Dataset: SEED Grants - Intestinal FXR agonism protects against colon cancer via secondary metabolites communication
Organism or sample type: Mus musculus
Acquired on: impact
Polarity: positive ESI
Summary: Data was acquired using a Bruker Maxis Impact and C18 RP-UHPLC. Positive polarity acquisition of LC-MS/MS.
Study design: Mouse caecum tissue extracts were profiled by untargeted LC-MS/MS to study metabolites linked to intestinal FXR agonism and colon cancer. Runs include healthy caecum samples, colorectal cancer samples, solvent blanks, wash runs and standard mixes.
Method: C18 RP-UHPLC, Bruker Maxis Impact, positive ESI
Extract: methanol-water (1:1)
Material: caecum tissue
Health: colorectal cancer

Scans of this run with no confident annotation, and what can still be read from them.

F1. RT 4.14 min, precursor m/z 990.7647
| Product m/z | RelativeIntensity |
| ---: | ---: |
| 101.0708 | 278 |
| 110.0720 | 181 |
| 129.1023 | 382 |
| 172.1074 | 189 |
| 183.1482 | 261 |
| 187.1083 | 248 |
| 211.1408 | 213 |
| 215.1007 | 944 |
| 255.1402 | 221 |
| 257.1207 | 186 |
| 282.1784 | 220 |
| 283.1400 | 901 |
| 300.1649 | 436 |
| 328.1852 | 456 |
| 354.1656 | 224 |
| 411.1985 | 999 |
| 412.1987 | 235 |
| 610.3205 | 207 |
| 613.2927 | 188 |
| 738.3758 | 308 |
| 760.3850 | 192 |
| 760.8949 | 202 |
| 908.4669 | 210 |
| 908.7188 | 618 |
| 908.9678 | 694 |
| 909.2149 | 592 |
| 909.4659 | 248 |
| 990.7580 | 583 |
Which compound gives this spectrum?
Low-mass fragments fit 101.0708 C4H9N2O+.

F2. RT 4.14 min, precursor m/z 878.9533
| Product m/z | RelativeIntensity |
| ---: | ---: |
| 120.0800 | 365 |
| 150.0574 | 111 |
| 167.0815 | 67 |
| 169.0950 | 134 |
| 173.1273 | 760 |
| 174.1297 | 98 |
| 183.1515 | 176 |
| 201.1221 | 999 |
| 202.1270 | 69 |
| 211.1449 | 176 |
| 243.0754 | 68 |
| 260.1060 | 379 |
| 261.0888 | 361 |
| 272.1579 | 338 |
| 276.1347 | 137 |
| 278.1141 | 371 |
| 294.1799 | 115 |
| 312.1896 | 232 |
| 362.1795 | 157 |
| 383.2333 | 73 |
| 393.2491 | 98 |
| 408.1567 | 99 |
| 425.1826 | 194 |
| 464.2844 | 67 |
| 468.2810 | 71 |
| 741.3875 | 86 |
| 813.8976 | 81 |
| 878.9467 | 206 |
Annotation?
Low-mass fragments fit 120.0800 C8H10N+.

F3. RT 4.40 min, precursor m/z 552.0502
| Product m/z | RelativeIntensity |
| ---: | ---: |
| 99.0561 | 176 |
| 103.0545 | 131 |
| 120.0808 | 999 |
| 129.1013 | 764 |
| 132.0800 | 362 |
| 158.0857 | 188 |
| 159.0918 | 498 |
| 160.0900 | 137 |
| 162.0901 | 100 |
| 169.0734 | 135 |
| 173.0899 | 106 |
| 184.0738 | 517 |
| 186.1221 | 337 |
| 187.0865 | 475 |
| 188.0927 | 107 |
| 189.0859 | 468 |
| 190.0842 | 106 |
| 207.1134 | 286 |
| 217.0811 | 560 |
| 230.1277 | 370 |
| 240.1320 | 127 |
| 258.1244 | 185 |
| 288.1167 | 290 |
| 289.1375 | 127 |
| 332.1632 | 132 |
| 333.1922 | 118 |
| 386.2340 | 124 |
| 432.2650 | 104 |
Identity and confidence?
Low-mass fragments fit 132.0800 C9H10N+, 120.0808 C8H10N+, 99.0561 C4H7N2O+.

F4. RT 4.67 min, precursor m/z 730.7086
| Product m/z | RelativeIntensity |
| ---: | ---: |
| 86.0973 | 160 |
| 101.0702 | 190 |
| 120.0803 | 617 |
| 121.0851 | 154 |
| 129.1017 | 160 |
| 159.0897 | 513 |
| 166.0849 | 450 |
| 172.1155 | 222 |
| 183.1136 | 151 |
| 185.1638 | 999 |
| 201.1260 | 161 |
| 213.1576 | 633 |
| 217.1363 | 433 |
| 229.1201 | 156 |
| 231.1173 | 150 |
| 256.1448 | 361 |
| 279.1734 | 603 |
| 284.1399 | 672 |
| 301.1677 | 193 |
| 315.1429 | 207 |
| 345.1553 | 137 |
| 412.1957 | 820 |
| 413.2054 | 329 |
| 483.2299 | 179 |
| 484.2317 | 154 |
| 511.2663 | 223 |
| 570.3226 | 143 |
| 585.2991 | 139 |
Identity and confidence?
Low-mass fragments fit 120.0803 C8H10N+, 101.0702 C4H9N2O+, 86.0973 C5H12N+.

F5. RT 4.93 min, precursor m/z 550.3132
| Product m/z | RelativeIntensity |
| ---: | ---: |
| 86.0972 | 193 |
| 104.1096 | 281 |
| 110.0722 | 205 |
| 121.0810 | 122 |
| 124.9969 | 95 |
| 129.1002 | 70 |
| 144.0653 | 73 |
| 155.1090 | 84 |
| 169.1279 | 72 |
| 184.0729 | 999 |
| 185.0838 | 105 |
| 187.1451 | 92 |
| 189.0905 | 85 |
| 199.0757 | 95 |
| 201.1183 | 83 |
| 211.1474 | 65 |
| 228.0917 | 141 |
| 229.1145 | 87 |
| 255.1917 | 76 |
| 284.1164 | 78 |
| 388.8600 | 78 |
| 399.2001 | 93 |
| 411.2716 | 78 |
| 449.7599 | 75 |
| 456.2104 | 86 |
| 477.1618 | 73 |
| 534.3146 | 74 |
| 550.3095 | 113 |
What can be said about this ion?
Main product ions: 411.2716 C23H39O6+, 199.0757 C13H11O2+, 189.0905 C12H13O2+, 184.0729 C5H15NO4P+, 144.0653 C6H10NO3+, 86.0972 C5H12N+. Best ion formula, uncertain: C26H49NO9P+. Likely class: Glycerophospholipids. (p = 0.80)

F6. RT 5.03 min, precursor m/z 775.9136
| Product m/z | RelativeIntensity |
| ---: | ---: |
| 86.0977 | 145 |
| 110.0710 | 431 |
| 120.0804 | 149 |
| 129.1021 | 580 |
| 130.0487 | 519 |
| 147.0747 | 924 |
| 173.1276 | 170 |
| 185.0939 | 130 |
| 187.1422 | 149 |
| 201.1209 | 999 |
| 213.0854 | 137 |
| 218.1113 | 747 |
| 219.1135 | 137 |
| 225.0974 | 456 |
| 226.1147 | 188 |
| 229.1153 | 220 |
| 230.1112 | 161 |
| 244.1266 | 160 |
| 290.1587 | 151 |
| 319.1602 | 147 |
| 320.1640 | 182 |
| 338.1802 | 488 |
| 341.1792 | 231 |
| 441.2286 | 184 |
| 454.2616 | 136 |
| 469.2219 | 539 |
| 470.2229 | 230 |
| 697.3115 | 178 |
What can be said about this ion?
Low-mass fragments fit 120.0804 C8H10N+.

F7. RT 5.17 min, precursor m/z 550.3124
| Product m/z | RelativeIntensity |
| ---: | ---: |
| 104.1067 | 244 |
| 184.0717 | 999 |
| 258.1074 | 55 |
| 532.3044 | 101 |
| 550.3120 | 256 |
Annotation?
Main product ions: 184.0717 C5H15NO4P+, 104.1067 C5H14NO+. Likely formula C26H48NO9P ([M+H]+, ion C26H49NO9P+). (p = 0.84)

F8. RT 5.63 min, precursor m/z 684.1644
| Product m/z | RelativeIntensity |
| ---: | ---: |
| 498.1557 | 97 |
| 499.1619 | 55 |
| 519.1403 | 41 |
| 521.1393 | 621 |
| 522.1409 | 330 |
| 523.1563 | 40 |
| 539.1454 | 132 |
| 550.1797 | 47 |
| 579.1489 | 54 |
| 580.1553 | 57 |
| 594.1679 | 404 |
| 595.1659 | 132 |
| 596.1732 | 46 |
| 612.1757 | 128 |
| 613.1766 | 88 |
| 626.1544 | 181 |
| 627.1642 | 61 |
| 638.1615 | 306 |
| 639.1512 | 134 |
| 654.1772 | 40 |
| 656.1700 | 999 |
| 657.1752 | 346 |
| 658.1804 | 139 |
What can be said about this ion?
Ranked ion formulas (unconfirmed): C22H38NO21S+ (84% of fragment height). Precursor loses CO to 656.1700, CH2O2 to 638.1615.

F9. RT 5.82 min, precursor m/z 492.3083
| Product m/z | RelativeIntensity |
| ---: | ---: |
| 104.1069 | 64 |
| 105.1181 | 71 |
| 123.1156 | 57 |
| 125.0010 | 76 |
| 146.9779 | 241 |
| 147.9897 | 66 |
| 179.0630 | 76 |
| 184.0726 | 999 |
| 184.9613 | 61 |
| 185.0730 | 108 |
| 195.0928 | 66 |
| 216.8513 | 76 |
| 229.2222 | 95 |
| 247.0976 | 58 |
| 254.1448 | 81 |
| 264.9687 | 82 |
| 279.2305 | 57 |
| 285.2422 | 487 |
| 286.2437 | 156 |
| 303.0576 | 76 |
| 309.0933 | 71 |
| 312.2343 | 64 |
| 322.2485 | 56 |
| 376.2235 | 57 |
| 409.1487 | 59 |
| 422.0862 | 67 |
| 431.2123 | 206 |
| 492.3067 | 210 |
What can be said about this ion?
Probably LPC 16:2, C24H46NO7P, as [M+H]+. This scan alone may not settle the call. (p = 0.76)

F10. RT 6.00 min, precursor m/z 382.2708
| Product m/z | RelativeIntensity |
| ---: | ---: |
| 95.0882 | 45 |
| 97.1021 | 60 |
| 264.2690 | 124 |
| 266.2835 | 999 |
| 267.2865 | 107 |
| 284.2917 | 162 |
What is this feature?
Composition C18H41NO5P+; not identified further.

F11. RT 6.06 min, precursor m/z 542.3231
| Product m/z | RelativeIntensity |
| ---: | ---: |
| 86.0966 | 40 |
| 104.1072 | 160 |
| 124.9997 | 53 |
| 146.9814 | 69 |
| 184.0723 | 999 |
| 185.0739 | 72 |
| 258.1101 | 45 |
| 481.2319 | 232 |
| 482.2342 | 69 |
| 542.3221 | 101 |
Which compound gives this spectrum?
Assigned ions: 184.0723 C5H15NO4P+, 104.1072 C5H14NO+. Probably LPC 20:5, C28H48NO7P, as [M+H]+. (p = 0.81)

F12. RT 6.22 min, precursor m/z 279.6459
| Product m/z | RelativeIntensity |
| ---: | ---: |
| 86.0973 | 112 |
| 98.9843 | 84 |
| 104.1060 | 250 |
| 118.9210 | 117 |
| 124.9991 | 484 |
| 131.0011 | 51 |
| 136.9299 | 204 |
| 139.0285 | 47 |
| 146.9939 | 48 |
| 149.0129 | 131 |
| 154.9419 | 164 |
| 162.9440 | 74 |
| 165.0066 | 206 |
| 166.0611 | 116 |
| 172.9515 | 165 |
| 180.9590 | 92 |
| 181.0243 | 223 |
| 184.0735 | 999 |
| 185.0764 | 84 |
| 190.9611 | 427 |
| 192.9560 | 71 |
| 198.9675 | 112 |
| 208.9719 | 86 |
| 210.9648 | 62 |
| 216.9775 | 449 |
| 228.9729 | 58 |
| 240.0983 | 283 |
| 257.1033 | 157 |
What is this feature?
Unknown.

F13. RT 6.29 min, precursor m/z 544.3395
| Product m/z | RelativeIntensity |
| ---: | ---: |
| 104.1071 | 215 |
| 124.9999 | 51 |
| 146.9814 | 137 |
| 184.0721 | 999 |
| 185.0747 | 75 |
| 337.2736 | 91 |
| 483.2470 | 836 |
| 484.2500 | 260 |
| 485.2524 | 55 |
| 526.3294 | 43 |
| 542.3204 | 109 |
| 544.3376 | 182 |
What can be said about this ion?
Peaks explained: 337.2736 C21H37O3+, 184.0721 C5H15NO4P+, 104.1071 C5H14NO+. Probably LPC 20:4, C28H50NO7P, as [M+H]+.

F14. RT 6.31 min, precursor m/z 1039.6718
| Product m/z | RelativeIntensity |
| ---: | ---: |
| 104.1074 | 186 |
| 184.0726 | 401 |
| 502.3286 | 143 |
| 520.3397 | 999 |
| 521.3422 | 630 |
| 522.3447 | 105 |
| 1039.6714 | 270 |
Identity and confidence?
Fragments: 184.0726 C5H15NO4P+, 104.1074 C5H14NO+. Best ion formula, uncertain: C52H101N2O14P2+. Some main peaks are unassigned, so the spectrum may be mixed.

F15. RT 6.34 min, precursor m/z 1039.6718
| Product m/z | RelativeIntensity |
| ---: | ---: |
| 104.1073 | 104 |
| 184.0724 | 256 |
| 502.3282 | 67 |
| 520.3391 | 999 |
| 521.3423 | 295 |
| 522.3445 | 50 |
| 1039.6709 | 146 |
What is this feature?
Assigned ions: 184.0724 C5H15NO4P+, 104.1073 C5H14NO+. Best ion formula, uncertain: C52H101N2O14P2+. Some main peaks are unassigned, so the spectrum may be mixed.

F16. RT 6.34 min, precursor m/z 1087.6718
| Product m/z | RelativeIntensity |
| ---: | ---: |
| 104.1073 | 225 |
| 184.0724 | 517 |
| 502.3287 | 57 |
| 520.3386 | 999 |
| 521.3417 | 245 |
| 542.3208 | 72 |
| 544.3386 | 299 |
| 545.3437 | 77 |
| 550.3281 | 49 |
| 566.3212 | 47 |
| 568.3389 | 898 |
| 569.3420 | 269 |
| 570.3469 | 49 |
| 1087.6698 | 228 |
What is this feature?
Composition C56H101N2O14P2+; not identified further. This scan alone may not settle the call. Some main peaks are unassigned, so the spectrum may be mixed.

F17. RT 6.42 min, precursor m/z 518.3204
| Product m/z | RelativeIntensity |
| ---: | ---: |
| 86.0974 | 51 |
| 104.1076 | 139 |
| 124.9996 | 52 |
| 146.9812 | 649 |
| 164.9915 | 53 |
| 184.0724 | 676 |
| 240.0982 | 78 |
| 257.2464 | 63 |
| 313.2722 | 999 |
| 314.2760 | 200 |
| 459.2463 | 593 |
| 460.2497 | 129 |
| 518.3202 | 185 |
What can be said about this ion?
Main product ions: 459.2463 C21H41NaO7P+, 313.2722 C19H37O3+, 257.2464 C16H33O2+, 164.9915 C2H7NaO5P+, 146.9812 C2H5NaO4P+, 104.1076 C5H14NO+. Probably LPC 16:0, C24H50NO7P, as [M+Na]+. (p = 0.71)

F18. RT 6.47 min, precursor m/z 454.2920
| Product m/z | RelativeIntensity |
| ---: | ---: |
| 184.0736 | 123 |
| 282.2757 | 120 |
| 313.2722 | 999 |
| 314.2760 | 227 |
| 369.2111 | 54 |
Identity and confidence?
Composition C21H45NO7P+; not identified further. Likely class: Glycerophospholipids. This scan alone may not settle the call. (p = 0.97)

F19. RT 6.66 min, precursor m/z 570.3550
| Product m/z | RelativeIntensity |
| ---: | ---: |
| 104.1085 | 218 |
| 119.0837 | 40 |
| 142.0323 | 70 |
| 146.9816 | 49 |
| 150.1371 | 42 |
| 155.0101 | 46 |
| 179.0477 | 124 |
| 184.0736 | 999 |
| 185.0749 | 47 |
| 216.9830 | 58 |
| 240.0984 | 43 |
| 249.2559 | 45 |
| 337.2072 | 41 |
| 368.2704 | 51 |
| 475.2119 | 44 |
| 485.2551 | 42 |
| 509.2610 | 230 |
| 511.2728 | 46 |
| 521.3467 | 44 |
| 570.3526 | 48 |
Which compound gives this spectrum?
Peaks explained: 249.2559 C18H33+, 184.0736 C5H15NO4P+, 179.0477 C13H7O+, 155.0101 C3H8O5P+. Likely formula C30H52NO7P ([M+H]+, ion C30H53NO7P+). Likely class: Glycerophospholipids. (p = 0.81)
